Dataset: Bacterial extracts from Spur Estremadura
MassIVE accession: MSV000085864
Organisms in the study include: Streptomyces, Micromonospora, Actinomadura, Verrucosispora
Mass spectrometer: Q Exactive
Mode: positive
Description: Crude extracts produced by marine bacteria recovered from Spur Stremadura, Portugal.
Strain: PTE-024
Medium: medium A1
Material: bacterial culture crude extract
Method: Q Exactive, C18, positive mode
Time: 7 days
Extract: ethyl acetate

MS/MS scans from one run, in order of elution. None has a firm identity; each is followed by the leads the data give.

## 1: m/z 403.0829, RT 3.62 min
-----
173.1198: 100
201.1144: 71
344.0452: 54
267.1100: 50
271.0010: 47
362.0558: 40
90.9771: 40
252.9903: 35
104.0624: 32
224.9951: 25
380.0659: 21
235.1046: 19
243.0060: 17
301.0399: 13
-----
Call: Tentative formulas, best first: C14H20N4O6PS+ (score 0.14, explains 90%). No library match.

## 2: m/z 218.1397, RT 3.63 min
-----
150.0773: 100 (C6H8N5+)
162.0773: 72 (C7H8N5+)
218.1395: 26 (C11H16N5+ (precursor))
-----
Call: [M+H]+ of C11H15N5; best candidate, uncertain: 9-methyl-N-(3-methylbut-2-enyl)purin-6-amine, CC(C)=CCNc1ncnc2c1ncn2C.
Candidates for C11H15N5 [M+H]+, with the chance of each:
- 9-methyl-N-(3-methylbut-2-enyl)purin-6-amine, CC(C)=CCNc1ncnc2c1ncn2C 0.51
- CC(C)=CCNc1ncnc2c1cnn2C 0.07
- 7-methyl-N-(3-methylbut-2-enyl)purin-6-amine, CC(C)=CCNc1ncnc2ncn(C)c12 0.07
- none of these 0.35

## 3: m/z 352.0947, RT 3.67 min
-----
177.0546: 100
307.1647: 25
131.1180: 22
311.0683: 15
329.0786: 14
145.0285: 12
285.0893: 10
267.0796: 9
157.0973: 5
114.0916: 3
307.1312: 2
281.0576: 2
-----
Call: Probably not a sample metabolite as such: iron adduct ion, FeC14H22N3O4+. This scan alone may not settle the call.

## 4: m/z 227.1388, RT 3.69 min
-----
227.1387: 100 (C11H19N2O3+ (precursor))
86.0970: 51 (C5H12N+)
90.9771: 37
86.0606: 23 (C4H8NO+)
185.1284: 23 (C9H17N2O2+)
209.1284: 14 (C11H17N2O2+)
182.0269: 12
114.0552: 10 (C5H8NO2+)
125.0709: 8 (C6H9N2O+)
199.1442: 8 (C10H19N2O2+)
168.1018: 7 (C9H14NO2+)
100.0397: 7 (C4H6NO2+)
181.1335: 6 (C10H17N2O+)
153.1385: 5 (C9H17N2+)
-----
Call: [M+H]+ of C11H18N2O3; a weak lead is cyclo(L-Leu-L-4-Hyp), CC(C)CC1NC(=O)C2CC(O)CN2C1=O or something close to it. Likely class: Carboxylic acids and derivatives.

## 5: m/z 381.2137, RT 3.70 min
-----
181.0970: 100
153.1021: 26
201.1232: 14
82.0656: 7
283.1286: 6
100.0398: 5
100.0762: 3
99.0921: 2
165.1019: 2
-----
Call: Low-mass fragments fit 100.0398 C4H6NO2+, 82.0656 C5H8N+. Tentative formulas, best first: C18H29N4O5+ (score 0.20, explains 100%). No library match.

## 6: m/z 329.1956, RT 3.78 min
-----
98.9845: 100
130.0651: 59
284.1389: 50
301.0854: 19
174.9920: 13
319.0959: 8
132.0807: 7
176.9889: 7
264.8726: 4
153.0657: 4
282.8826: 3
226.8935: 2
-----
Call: Mass differences fit C2H7N to 284.1389. Low-mass fragments fit 132.0807 C9H10N+, 130.0651 C9H8N+. Possible markers: 130.0651 (indole methylene). No confident formula. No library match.

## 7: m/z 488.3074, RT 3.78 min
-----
243.1337: 100 (C11H19N2O4+)
201.1232: 61 (C9H17N2O3+)
144.1018: 18 (C7H14NO2+)
102.0917: 16 (C5H12NO+)
84.0813: 7 (C5H10N+)
165.1021: 6 (C9H13N2O+)
283.1284: 5 (C13H19N2O5+)
100.0396: 4 (C4H6NO2+)
443.2491: 4
154.0863: 3
-----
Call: Ion C22H42N5O7+, likely [M+H]+ of C22H41N5O7; structure open. Likely class: Fatty Acyls.
Candidates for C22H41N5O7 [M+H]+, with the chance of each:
- CC(=O)N(O)CCCCCNC(=O)CCC(=O)N(O)CCCCCNC(=O)CCC(=O)N(C)C (in silico) 0.06
- CCNC(=O)CCC(=O)NCCCCCN(O)C(=O)CCC(=O)NCCCCCN(O)C(C)=O (in silico) 0.05
- none of these 0.89

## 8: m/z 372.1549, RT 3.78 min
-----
372.1551: 100 (C19H22N3O5+ (precursor))
158.0599: 97 (C10H8NO+)
130.0652: 55 (C9H8N+)
325.1544: 51
172.0755: 26 (C11H10NO+)
159.0678: 13 (C10H9NO+•)
309.1593: 12
307.1445: 8
98.9845: 5
303.0909: 4
168.0803: 4
186.0920: 4
156.0804: 3
331.0848: 2
-----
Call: Ion formula probably C19H22N3O5+.
